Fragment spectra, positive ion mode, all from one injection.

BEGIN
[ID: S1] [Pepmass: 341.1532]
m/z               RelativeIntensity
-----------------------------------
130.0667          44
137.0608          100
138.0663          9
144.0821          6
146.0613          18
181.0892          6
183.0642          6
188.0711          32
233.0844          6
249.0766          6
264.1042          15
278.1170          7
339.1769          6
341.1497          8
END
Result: By mass alone: 144.0821 C10H10N+, 130.0667 C9H8N+. Often a marker: 130.0667 (indole methylene); isomers are possible. Formula: undetermined. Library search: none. Retention time: 3.6 min.

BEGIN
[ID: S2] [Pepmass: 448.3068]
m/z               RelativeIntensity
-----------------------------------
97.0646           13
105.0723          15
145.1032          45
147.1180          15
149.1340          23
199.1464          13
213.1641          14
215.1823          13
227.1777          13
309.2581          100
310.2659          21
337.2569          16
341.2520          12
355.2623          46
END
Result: The ion is C26H42NO5+. Retention time: 5.6 min.

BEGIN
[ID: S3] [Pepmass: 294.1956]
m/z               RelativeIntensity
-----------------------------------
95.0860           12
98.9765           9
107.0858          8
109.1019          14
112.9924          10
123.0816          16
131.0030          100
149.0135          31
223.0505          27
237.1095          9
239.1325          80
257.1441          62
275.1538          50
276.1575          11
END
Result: By mass alone: 109.1019 C8H13+, 107.0858 C8H11+, 95.0860 C7H11+. Formula: undetermined. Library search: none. Retention time: 6.9 min.

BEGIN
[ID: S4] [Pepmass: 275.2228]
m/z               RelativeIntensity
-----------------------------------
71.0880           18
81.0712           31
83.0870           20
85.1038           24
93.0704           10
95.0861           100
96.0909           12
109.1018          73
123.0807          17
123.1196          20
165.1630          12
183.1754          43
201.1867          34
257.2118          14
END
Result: Tentatively the lipid MG 12:0 (C15H30O4, [M+H]+). Confidence 0.62. Retention time: 6.9 min.
Fragment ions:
  81.0712 C6H9+ (loss of C9H22O4)
  83.0870 C6H11+ (loss of C9H20O4)
  93.0704 C7H9+ (loss of C8H22O4)
  95.0861 C7H11+ (loss of C8H20O4)
  109.1018 C8H13+ (loss of C7H18O4)
  183.1754 C12H23O+ (loss of C3H8O3)
  201.1867 C12H25O2+ (loss of C3H6O2)
  257.2118 C15H29O3+ (loss of H2O)

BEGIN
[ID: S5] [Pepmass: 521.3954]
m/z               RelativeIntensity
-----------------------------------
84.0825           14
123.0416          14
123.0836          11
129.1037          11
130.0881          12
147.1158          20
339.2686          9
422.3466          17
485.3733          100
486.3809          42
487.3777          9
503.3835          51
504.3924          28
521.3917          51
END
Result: By mass alone: 129.1037 C6H13N2O+. Formula: undetermined. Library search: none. Retention time: 5.4 min.

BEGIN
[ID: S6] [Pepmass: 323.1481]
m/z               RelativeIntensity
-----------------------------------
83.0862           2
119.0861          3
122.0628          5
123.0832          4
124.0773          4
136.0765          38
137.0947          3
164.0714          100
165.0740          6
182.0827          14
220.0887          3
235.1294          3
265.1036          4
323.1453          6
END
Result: Tentative composition C15H24NaO6+. The call may need more than this one scan. Much of the strong signal is not assigned to this ion. Retention time: 3.6 min.

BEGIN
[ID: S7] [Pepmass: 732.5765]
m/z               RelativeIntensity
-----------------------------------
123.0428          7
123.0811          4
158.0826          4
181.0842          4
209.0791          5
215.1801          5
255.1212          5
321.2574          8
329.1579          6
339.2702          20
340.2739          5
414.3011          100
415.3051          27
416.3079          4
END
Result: Tentative composition C44H78NO7+. This scan alone may not settle the call. Confidence 0.84. Retention time: 9.7 min.
Fragment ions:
  215.1801 C16H23+
  339.2702 C24H35O+

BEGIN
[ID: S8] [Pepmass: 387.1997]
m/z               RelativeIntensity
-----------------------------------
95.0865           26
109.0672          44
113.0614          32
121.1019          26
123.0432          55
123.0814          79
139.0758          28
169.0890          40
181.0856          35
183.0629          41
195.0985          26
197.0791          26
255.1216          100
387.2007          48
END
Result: By mass alone: 95.0865 C7H11+. Formula: undetermined. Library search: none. Retention time: 11.3 min.

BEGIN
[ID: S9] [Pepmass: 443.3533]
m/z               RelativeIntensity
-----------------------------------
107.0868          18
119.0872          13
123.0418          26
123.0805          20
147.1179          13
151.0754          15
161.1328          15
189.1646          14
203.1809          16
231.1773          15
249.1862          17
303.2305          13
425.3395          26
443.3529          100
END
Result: The ion is C29H47O3+. Retention time: 7.0 min.

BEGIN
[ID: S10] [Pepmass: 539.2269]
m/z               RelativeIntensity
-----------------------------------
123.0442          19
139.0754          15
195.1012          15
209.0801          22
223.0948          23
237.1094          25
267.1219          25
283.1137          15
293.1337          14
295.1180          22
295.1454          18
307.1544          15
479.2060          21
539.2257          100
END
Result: Tentative composition C28H36NaO9+. This scan alone may not settle the call. Confidence 0.72. Retention time: 5.3 min.
Fragment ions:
  139.0754 C8H11O2+
  223.0948 C10H16NaO4+
  267.1219 C12H20NaO5+
  283.1137 C21H15O+
  293.1337 C23H17+
  295.1180 C13H20NaO6+
  307.1544 C15H24NaO5+
  479.2060 C26H32NaO7+ (loss of C2H4O2)
  539.2257 C28H36NaO9+ precursor

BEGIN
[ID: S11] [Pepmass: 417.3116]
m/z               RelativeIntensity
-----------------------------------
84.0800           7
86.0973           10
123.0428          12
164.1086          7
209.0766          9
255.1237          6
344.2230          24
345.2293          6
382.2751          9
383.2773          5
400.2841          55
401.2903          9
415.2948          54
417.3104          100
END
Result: Neutral losses: H2O + NH3 to 382.2751. By mass alone: 164.1086 C10H14NO+, 86.0973 C5H12N+. Often a marker: 86.0973 (leucine or isoleucine immonium); isomers are possible. Candidate ion formulas, none certain: C23H42N2NaO3+ (62% of fragment height). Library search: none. Retention time: 4.1 min.

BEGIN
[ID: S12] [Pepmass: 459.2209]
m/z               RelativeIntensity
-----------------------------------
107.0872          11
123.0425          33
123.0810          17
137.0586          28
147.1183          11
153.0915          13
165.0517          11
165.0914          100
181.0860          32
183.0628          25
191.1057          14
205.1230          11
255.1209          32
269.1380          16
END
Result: By mass alone: 147.1183 C11H15+. Formula: undetermined. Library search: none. Retention time: 7.8 min.

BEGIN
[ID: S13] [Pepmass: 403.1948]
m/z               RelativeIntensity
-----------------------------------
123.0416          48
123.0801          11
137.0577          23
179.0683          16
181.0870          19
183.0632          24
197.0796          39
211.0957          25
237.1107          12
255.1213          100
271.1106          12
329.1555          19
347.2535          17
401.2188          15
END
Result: Formula: undetermined. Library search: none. Retention time: 12.6 min.

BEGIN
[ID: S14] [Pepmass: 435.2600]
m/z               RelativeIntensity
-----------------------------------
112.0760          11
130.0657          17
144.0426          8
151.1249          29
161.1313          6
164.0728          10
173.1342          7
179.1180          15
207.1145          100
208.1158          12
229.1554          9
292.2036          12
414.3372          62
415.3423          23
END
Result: By mass alone: 173.1342 C13H17+, 130.0657 C9H8N+. Often a marker: 130.0657 (indole methylene); isomers are possible. Formula: undetermined. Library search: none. Retention time: 5.1 min.

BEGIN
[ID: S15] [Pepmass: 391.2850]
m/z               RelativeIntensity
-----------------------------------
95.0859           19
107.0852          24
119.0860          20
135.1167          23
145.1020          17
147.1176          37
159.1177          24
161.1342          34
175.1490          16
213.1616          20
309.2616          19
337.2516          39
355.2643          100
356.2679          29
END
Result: Likely formula C24H38O4 ([M+H]+, ion C24H39O4+). Class: Steroids and steroid derivatives. Confidence 0.78. Retention time: 5.2 min.
Chance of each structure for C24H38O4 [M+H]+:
  3alpha,12beta-Dihydroxy-5beta-chol-9(11)-en-24-oic Acid, CC(CCC(=O)O)C1CCC2C3CCC4CC(O)CCC4(C)C3=CC(O)C12C (0.30)
  7beta-Hydroxy-12-oxo-5beta-cholan-24-oic Acid, CC(CCC(=O)O)C1CCC2C3C(O)CC4CCCCC4(C)C3CC(=O)C12C (0.08)
  3a,7k-chenodeoxy-cholic-acid, CC(CCC(=O)O)C1CCC2C3C(=O)CC4CC(O)CCC4(C)C3CCC12C (0.05)
  CC(CC(O)C(=O)O)C1CCC2C3CCC4CCCCC4(C)C3CC(=O)C12C (0.04)
  not listed (0.53)
Fragment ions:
  95.0859 C7H11+
  119.0860 C9H11+
  135.1167 C10H15+
  145.1020 C11H13+
  147.1176 C11H15+
  159.1177 C12H15+
  161.1342 C12H17+
  175.1490 C13H19+
  355.2643 C24H35O2+ (loss of 2 H2O)

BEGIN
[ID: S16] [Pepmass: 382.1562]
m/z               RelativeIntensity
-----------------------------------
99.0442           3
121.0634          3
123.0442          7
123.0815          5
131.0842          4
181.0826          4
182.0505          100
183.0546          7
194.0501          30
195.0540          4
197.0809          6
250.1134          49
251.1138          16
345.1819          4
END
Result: Likely CSc1nc(NCC=C(C)C)c2ncn(C3OC(CO)C(O)C3O)c2n1 (C16H23N5O4S, [M+H]+). Class: Purine nucleosides. Confidence 0.72. Retention time: 5.0 min.
Chance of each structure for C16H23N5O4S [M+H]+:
  CSc1nc(NCC=C(C)C)c2ncn(C3OC(CO)C(O)C3O)c2n1 (0.72)
  not listed (0.28)
Fragment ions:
  182.0505 C6H8N5S+
  250.1134 C11H16N5S+ (*n1cnc2c(NCC=C(C)C)nc(SC)nc21)

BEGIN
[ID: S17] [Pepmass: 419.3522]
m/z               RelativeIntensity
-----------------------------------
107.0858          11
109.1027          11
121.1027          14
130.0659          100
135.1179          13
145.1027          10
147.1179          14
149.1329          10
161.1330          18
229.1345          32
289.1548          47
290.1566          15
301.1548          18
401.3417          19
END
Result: Tentative composition C27H47O3+. Much of the strong signal is not assigned to this ion. Retention time: 5.9 min.

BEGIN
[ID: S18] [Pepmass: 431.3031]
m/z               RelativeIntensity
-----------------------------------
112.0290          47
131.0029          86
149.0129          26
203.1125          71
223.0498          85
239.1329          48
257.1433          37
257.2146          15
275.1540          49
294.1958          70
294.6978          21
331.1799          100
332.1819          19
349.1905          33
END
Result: Formula: undetermined. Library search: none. Retention time: 6.9 min.

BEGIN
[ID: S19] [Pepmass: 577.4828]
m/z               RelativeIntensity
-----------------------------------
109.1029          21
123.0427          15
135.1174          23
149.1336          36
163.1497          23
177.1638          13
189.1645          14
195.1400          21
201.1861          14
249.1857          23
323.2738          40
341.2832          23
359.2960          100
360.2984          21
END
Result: Tentative composition C36H65O5+. The call may need more than this one scan. Confidence 0.62. Retention time: 7.5 min.
Fragment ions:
  109.1029 C8H13+
  135.1174 C10H15+
  149.1336 C11H17+
  163.1497 C12H19+
  189.1645 C14H21+
  195.1400 C12H19O2+
  201.1861 C12H25O2+
  249.1857 C16H25O2+
  359.2960 C24H39O2+

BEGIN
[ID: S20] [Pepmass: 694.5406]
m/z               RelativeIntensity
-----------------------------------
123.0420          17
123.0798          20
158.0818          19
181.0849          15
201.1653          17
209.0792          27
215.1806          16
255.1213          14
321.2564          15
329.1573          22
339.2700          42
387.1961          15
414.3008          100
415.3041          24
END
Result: Tentative composition C44H72NO5+. Another ion of the same compound would help confirm this. Retention time: 10.3 min.

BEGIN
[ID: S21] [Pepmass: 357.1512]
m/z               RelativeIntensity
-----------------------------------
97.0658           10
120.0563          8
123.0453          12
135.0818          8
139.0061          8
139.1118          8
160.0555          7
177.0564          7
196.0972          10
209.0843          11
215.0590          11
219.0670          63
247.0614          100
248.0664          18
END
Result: By mass alone: 135.0818 C9H11O+, 120.0563 C6H6N3+, 97.0658 C6H9O+. Formula: undetermined. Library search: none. Retention time: 4.3 min.

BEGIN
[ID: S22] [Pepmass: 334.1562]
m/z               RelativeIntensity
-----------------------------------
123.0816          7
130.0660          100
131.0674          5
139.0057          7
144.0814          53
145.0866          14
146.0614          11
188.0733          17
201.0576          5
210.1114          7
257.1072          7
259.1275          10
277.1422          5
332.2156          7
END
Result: Likely formula C20H19N3O2 ([M+H]+, ion C20H20N3O2+). Class: Indoles and derivatives. Confidence 0.95. Retention time: 4.3 min.
Chance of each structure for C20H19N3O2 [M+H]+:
  O=C(O)C(Cc1c[nH]c2ccccc12)NCc1c[nH]c2ccccc12 (0.30)
  CC1(OC(=O)C(N)Cc2c[nH]c3ccccc23)C=Nc2ccccc21 (0.05)
  not listed (0.65)
Fragment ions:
  130.0660 C9H8N+
  144.0814 C10H10N+ (loss of C10H10N2O2)
  146.0614 C9H8NO+ (loss of C11H12N2O)

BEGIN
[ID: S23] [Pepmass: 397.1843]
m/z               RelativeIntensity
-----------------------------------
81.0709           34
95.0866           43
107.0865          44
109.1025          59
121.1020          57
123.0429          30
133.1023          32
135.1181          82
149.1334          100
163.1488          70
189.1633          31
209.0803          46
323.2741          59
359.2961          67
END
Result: By mass alone: 163.1488 C12H19+, 149.1334 C11H17+, 135.1181 C10H15+, 133.1023 C10H13+, 109.1025 C8H13+, 107.0865 C8H11+, 95.0866 C7H11+, 81.0709 C6H9+. Candidate ion formulas, none certain: C18H30NaO8+ (76% of fragment height). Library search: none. Retention time: 7.4 min.

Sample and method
Species named by the depositors: Homo sapiens
MS platform: maXis
Preparation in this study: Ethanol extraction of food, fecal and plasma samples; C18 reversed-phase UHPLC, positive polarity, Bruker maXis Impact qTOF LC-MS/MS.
This injection: extract: ethanol; method: C18 RP-UHPLC, positive polarity, Bruker maXis Impact
Title: CIAO C18-LC-MS/MS Positive Polarity
Keywords: fecal, plasma, food
